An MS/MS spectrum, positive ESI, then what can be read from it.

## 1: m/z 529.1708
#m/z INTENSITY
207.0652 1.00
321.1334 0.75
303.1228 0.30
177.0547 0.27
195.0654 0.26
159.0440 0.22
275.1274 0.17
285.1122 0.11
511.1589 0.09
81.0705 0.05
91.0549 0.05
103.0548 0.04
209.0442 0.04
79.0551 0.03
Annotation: Not annotated. Observed at 237 s.

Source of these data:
Source: Penicillium brevicompactum
Instrument: Q Exactive Plus
Preparation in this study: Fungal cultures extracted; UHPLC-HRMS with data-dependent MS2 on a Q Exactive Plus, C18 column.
Method: UHPLC-HRMS ddMS2 C18 Q Exactive Plus
Title: environmental fungi dataset 01
